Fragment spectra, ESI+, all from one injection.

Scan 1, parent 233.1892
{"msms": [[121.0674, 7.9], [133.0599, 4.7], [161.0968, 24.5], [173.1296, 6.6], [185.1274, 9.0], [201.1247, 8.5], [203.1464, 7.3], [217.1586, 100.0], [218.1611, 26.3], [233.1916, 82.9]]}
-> Likely formula C16H24O ([M+H]+, ion C16H25O+). This scan alone may not settle the call. Eluted at 397 s.
Peak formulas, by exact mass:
  161.0968 = C11H13O+ (loss of C5H12)
  217.1586 = C15H21O+ (loss of CH4)
  233.1916 = C16H25O+ (precursor)

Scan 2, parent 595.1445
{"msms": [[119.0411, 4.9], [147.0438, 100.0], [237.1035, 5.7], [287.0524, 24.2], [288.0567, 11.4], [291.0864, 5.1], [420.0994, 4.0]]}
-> Likely formula C30H26O13 ([M+H]+, ion C30H27O13+). Eluted at 233 s.
Peak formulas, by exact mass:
  147.0438 = C9H7O2+
  291.0864 = C15H15O6+

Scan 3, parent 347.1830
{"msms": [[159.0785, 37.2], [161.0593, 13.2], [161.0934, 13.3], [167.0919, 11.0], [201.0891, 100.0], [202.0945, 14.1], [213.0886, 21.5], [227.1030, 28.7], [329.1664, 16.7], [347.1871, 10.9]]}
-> Ion formula C20H27O5+; adduct and structure open. This scan alone may not settle the call. Much of the strong signal is not assigned to this ion. Eluted at 241 s.

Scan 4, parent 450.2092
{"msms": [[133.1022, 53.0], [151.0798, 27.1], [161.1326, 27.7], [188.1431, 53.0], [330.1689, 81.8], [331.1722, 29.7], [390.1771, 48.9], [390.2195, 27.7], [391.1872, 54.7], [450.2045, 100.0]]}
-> Fragments with one fitting formula: 161.1326 C12H17+, 133.1022 C10H13+. Eluted at 303 s.

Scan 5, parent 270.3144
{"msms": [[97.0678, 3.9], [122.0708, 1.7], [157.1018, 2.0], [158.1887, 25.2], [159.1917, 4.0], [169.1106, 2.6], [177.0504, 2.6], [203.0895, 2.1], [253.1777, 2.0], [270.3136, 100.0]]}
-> Ion formula C18H40N+; adduct and structure open. This scan alone may not settle the call. Eluted at 347 s.

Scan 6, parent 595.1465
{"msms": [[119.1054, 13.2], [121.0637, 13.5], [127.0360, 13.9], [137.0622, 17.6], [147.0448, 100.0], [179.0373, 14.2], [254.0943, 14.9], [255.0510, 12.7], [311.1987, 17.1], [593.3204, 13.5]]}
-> Best ion formula, uncertain: C30H27O13+. Eluted at 235 s.
Peak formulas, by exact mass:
  121.0637 = C8H9O+
  147.0448 = C9H7O2+
  254.0943 = C16H14O3+•
  255.0510 = C11H11O7+

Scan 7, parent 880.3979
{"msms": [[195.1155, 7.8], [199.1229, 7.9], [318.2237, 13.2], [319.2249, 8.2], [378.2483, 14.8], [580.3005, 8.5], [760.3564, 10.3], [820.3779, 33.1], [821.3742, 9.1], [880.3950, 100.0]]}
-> Losses from the precursor: C2H4O2 to 820.3779. Eluted at 353 s.

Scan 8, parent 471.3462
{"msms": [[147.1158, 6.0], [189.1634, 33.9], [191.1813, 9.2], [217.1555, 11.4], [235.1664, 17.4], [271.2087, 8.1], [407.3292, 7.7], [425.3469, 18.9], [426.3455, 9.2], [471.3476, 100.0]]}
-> Ion formula C30H47O4+; adduct and structure open. Eluted at 370 s.

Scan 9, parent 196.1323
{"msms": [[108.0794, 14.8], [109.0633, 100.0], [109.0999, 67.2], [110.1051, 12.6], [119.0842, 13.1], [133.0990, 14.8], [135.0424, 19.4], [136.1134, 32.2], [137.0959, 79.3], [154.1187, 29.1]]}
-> Ion formula C11H18NO2+; adduct and structure open. This scan alone may not settle the call. Much of the strong signal is not assigned to this ion. Eluted at 182 s.

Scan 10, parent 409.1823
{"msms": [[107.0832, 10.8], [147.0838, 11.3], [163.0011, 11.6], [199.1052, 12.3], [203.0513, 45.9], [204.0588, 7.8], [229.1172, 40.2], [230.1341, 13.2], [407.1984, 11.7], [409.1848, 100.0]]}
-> Likely formula C19H30O8 ([M+Na]+, ion C19H30NaO8+). Eluted at 160 s.

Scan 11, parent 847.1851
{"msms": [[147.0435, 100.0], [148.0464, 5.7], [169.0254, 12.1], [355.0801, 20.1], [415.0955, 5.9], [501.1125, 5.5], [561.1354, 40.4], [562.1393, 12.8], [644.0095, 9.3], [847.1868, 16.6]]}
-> [M+Na]+ of C43H36O17; a weak lead is CC(=O)OC1C(COC(=O)C=Cc2ccc(O)cc2)OC(Oc2c(-c3ccc(O)cc3)oc3cc(O)cc(O)c3c2=O)C(OC(=O)C=Cc2ccc(O)cc2)C1OC(C)=O or something close to it. Eluted at 315 s.
Peak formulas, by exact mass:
  147.0435 = C9H7O2+
  169.0254 = C9H6NaO2+
  847.1868 = C43H36NaO17+ (precursor)
Structure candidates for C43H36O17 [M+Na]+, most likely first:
  CC(=O)OC1C(COC(=O)C=Cc2ccc(O)cc2)OC(Oc2c(-c3ccc(O)cc3)oc3cc(O)cc(O)c3c2=O)C(OC(=O)C=Cc2ccc(O)cc2)C1OC(C)=O (31%)
  CC(=O)OC1C(Oc2c(-c3ccc(O)cc3)oc3cc(O)cc(O)c3c2=O)OC(COC(=O)C=Cc2ccc(O)cc2)C(OC(=O)C=Cc2ccc(O)cc2)C1OC(C)=O (25%)
  CC(=O)OCC1OC(Oc2c(-c3ccc(O)cc3)oc3cc(O)cc(O)c3c2=O)C(OC(=O)C=Cc2ccc(O)cc2)C(OC(C)=O)C1OC(=O)C=Cc1ccc(O)cc1 (10%)
  none of these (34%)

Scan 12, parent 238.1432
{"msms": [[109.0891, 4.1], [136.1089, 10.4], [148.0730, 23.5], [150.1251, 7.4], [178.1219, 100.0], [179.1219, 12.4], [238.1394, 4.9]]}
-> Likely formula C13H19NO3 ([M+H]+, ion C13H20NO3+). This scan alone may not settle the call. Eluted at 279 s.
Peak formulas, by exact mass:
  178.1219 = C11H16NO+ (loss of C2H4O2)

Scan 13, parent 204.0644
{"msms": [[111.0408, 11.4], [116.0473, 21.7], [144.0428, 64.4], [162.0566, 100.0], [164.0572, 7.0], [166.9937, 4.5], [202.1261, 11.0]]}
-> Best ion formula, uncertain: C11H10NO3+. This spectrum alone may not be enough to confirm it. Eluted at 171 s.

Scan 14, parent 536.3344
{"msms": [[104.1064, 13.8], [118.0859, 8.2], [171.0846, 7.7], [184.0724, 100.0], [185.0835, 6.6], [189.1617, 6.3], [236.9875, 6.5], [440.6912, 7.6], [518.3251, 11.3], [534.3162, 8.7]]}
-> Likely formula C26H50NO8P ([M+H]+, ion C26H51NO8P+). Eluted at 296 s.
Peak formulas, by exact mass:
  104.1064 = C5H14NO+
  118.0859 = C5H12NO2+
  184.0724 = C5H15NO4P+
  518.3251 = C26H49NO7P+ (loss of H2O)

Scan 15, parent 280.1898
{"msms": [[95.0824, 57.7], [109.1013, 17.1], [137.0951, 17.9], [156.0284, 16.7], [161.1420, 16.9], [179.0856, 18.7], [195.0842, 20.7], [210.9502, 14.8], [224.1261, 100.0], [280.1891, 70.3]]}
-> Best ion formula, uncertain: C16H26NO3+. Much of the strong signal is not assigned to this ion. Eluted at 361 s.

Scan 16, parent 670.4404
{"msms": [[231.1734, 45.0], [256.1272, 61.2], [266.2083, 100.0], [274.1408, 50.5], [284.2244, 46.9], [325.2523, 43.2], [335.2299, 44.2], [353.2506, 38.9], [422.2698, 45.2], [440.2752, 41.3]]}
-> Best ion formula, uncertain: C33H60N5O9+. Eluted at 387 s.
Peak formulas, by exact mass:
  231.1734 = C16H23O+
  266.2083 = C11H28N3O4+
  274.1408 = C11H20N3O5+
  325.2523 = C23H33O+
  335.2299 = C14H31N4O5+
  353.2506 = C24H33O2+
  422.2698 = C24H38O6+•
Structure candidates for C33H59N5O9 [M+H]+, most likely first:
  Stephensiolide I, CCCCCCCCCCCC(=O)NC1C(=O)NC(CO)C(=O)NC(CO)C(=O)NC(C(C)C)C(=O)NC(C(C)CC)C(=O)OC1C (38%)
  none of these (62%)

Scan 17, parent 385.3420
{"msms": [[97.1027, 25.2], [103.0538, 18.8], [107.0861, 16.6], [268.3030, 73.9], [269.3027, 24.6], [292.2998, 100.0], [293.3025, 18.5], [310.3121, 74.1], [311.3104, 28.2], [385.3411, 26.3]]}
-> Best ion formula, uncertain: C22H45N2O3+. Eluted at 395 s.
Peak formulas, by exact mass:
  103.0538 = C8H7+
  107.0861 = C8H11+
  292.2998 = C20H38N+ (loss of C2H7NO3)
  310.3121 = C20H40NO+ (loss of C2H5NO2)
  385.3411 = C22H45N2O3+ (precursor)

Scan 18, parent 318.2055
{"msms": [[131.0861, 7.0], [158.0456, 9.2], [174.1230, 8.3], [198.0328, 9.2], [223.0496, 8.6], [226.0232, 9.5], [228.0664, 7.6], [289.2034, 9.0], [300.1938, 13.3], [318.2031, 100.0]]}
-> Losses from the precursor: H2O to 300.1938. Fragments with one fitting formula: 131.0861 C10H11+. Eluted at 197 s.

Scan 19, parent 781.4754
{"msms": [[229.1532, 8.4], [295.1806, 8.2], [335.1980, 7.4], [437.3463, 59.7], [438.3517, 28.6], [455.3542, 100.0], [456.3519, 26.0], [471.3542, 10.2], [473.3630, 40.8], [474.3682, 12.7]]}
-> Best ion formula, uncertain: C42H69O13+. Eluted at 260 s.
Peak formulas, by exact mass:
  437.3463 = C23H49O7+
  455.3542 = C30H47O3+
  473.3630 = C30H49O4+

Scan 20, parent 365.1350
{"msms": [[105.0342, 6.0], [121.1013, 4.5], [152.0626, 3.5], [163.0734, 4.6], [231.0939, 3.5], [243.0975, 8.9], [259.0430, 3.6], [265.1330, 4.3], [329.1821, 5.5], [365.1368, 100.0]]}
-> Ion formula C20H22NaO5+; adduct and structure open. Another ion of the same compound would help confirm this. Eluted at 376 s.

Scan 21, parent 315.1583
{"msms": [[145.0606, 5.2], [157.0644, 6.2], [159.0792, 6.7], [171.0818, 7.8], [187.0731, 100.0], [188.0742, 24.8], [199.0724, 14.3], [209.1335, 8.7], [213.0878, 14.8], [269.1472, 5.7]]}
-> Ion formula C19H23O4+; adduct and structure open. This scan alone may not settle the call. Much of the strong signal is not assigned to this ion. Eluted at 280 s.

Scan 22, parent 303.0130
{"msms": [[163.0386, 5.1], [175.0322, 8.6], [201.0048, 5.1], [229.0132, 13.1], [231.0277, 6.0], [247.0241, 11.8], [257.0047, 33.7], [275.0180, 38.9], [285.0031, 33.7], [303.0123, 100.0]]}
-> [M+H]+ of C14H6O8; best candidate, uncertain: Ellagic acid, O=c1oc2c(O)c(O)cc3c(=O)oc4c(O)c(O)cc1c4c23. Eluted at 185 s.
Peak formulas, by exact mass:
  231.0277 = C12H7O5+ (loss of C2O3)
  247.0241 = C12H7O6+ (loss of C2O2)
  275.0180 = C13H7O7+ (loss of CO)
  303.0123 = C14H7O8+ (precursor)
Structure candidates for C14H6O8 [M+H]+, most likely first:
  Ellagic acid, O=c1oc2c(O)c(O)cc3c(=O)oc4c(O)c(O)cc1c4c23 (57%)
  O=c1oc2c(O)c(O)c(O)c3c(=O)oc4cc(O)cc1c4c23 (4%)
  O=c1oc2c(O)cc3c(O)c(=O)oc4c(O)cc(c1O)c2c34 (4%)
  none of these (35%)

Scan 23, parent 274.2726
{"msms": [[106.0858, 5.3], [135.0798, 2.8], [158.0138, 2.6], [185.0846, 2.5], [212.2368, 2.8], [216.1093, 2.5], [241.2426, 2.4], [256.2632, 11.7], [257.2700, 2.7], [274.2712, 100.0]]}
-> Losses from the precursor: H2O to 256.2632. Formula candidates: C16H36NO2+ (37% of fragment height). If right, neutral C16H35NO2, [M+H]+. Assuming C16H36NO2+: peaks explained: 256.2632 C16H34NO+, 212.2368 C14H30N+, 106.0858 C4H12NO2+. Eluted at 296 s.

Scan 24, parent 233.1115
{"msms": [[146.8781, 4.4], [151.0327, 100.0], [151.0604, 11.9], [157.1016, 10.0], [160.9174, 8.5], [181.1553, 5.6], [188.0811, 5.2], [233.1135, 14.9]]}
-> Likely formula C13H16N2S ([M+H]+, ion C13H17N2S+). This scan alone may not settle the call. Eluted at 255 s.
Peak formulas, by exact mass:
  151.0327 = C7H7N2S+ (loss of C6H10)
  157.1016 = C12H13+ (loss of CH4N2S)
  233.1135 = C13H17N2S+ (precursor)
Structure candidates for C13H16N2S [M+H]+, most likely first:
  N-Cyclohexyl-1,3-benzothiazol-2-amine, c1ccc2sc(NC3CCCCC3)nc2c1 (26%)
  none of these (74%)

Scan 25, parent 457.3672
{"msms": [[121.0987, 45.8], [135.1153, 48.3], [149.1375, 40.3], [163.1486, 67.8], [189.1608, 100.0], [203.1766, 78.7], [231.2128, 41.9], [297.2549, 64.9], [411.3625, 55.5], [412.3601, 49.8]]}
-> Ion formula C30H49O3+; adduct and structure open. This scan alone may not settle the call. Much of the strong signal is not assigned to this ion. Eluted at 350 s.

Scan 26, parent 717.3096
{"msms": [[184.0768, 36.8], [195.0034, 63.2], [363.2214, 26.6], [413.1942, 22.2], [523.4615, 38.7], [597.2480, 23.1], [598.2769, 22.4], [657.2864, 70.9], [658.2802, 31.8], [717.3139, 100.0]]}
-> Losses from the precursor: C2H4O2 to 657.2864. Eluted at 370 s.

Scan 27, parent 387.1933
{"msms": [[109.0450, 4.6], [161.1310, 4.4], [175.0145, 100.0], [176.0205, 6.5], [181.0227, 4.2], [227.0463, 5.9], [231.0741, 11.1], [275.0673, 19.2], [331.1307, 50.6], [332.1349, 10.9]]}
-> Best ion formula, uncertain: C19H32O6P+. Eluted at 319 s.
Peak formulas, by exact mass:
  175.0145 = C6H8O4P+
  227.0463 = C10H12O4P+
  275.0673 = C11H16O6P+
  331.1307 = C15H24O6P+ (loss of C4H8)
Structure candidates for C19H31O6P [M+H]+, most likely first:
  CC(C)(C)c1ccc(OP2(=O)OCC(CO)(CO)CO2)c(C(C)(C)C)c1 (in silico) (18%)
  none of these (82%)

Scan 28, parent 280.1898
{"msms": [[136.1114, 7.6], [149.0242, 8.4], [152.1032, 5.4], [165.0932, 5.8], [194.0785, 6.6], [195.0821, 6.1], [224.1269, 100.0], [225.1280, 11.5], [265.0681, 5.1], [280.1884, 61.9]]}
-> Losses from the precursor: C4H8 to 224.1269. Formula candidates: C16H26NO3+ (41% of fragment height). If right, neutral C16H25NO3, [M+H]+. Assuming C16H26NO3+: fragments: 224.1269 C12H18NO3+, 149.0242 C8H5O3+, 136.1114 C9H14N+. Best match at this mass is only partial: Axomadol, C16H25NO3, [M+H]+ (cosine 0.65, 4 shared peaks). Eluted at 361 s.

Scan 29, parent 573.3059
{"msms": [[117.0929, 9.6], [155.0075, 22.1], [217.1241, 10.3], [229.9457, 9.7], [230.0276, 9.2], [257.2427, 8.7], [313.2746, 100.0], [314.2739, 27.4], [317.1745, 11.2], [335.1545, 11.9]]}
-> A weak lead: LPI 16:0, C25H49O12P, [M+H]+. Eluted at 346 s.
Peak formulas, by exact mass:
  217.1241 = C14H17O2+
  313.2746 = C19H37O3+
  317.1745 = C12H30O7P+

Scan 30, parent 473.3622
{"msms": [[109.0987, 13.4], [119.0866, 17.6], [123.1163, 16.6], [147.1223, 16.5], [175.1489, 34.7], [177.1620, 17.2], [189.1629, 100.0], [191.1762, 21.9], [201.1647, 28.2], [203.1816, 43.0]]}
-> [M+H]+ of C30H48O4; a weak lead is Pomolic acid, CC1CCC2(C(=O)O)CCC3(C)C(=CCC4C5(C)CCC(O)C(C)(C)C5CCC43C)C2C1(C)O or something close to it. Eluted at 368 s.
Peak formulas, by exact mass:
  119.0866 = C9H11+
  123.1163 = C9H15+
  175.1489 = C13H19+
  189.1629 = C14H21+
  201.1647 = C15H21+
Structure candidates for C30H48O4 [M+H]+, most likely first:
  Pomolic acid, CC1CCC2(C(=O)O)CCC3(C)C(=CCC4C5(C)CCC(O)C(C)(C)C5CCC43C)C2C1(C)O (25%)
  Maslinic acid, CC1(C)CCC2(C(=O)O)CCC3(C)C(=CCC4C5(C)CC(O)C(O)C(C)(C)C5CCC43C)C2C1 (11%)
  Triptotriterpenic acid A, CC1(C(=O)O)CC(O)C2(C)CCC3(C)C(=CCC4C5(C)CCC(O)C(C)(C)C5CCC43C)C2C1 (7%)
  Triptotriterpenic acid C, CC1C(C(=O)O)CC(O)C2(C)CCC3(C)C(=CCC4C5(C)CCC(O)C(C)(C)C5CCC43C)C12 (4%)
  none of these (53%)

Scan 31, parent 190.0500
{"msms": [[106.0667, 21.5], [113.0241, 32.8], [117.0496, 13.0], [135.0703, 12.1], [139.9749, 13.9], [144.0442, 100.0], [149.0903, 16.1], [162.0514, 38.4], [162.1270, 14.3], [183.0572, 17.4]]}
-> Likely formula C10H7NO3 ([M+H]+, ion C10H8NO3+). Eluted at 69 s.

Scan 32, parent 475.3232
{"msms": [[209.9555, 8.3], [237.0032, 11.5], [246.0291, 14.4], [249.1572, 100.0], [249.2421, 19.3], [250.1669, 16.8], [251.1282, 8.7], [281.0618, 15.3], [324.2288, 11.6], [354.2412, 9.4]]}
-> Best ion formula, uncertain: C24H44N4NaO4+. Another ion of the same compound would help confirm this. Eluted at 79 s.

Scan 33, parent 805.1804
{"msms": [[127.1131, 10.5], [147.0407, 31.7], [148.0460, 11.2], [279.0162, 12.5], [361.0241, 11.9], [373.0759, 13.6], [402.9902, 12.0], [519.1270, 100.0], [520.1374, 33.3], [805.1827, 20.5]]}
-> Fragments with one fitting formula: 127.1131 C8H15O+. Eluted at 298 s.

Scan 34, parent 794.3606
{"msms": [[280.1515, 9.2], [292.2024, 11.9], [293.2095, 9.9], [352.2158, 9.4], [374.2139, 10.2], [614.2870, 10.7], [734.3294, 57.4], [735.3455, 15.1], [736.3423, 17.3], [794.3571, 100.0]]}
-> No confident match or formula. Eluted at 345 s.

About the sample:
Sample origin: Trachymyrmex septentrionalis fungus garden (with Leucoagaricus fungus)
Mass spectrometer: maXis
Study design: Fungus gardens of the ant Trachymyrmex septentrionalis were collected from colonies at several sites and extracted with dichloromethane-methanol. The study is a survey of fungus garden chemistry by LC-MS/MS, with solvent blanks and standard mixes as controls.
Sample metadata: material: fungus garden; method: UPLC C18 reversed phase, maXis Q-TOF, ESI positive; setting: North Carolina (colony collection site); extract: dichloromethane-methanol 2:1; latitude and longitude as deposited: 34.92 N, 79.35 W; health: healthy
Data set: Fungus-growing T. septentrionalis Gardens Extracts LC-MS/MS
